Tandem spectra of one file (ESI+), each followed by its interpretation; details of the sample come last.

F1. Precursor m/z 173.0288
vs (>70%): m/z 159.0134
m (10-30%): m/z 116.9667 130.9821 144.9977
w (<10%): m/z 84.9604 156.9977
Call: Likely magnesium adduct ion: MgC4H6N4ONa+. (p = 0.83).

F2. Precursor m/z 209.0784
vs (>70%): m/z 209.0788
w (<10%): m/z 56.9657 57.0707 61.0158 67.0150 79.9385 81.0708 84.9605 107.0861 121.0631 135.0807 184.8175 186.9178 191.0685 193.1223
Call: Best ion formula, uncertain: C9H14NaO4+. This spectrum alone may not be enough to confirm it. (p = 0.79).
Annotated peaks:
  m/z 57.0707 C4H9+ loss of C5H5NaO4
  m/z 67.0150 C2H4NaO+ loss of C7H10O3
  m/z 81.0708 C6H9+ loss of C3H5NaO4
  m/z 107.0861 C8H11+ loss of CH3NaO4
  m/z 121.0631 C6H10NaO+ loss of C3H4O3
  m/z 135.0807 C9H11O+ loss of H3NaO3
  m/z 191.0685 C9H12NaO3+ loss of H2O
  m/z 209.0788 C9H14NaO4+ (precursor)

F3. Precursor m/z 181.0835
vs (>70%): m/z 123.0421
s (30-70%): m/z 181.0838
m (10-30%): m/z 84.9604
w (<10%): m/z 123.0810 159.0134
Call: Best ion formula, uncertain: C8H14NaO3+. (p = 0.87).
Annotated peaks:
  m/z 123.0421 C5H8NaO2+ loss of C3H6O
  m/z 123.0810 C8H11O+ loss of H3NaO2
  m/z 181.0838 C8H14NaO3+ (precursor)
Chance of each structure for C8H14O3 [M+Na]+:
  1-hydroxypropyl 2-methylbut-2-enoate, CC=C(C)C(=O)OC(O)CC (27%)
  4-hydroxy-4-methylheptane-2,6-dione, CC(=O)CC(C)(O)CC(C)=O (9%)
  1-hydroxypropyl 3-methylbut-2-enoate, CCC(O)OC(=O)C=C(C)C (7%)
  6-hydroxy-6-methylheptane-2,4-dione, CC(=O)CC(=O)CC(C)(C)O (6%)
  not listed (51%)

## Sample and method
Acquired on: Q Exactive
Preparation in this study: Chemical standards in a 96-well plate, analysed by LC-MS/MS on a Q Exactive, positive mode (p).
Method: Q Exactive, positive mode, LC-MS/MS
Run type: standard
Title: MSMS-Chooser - GNPS00006
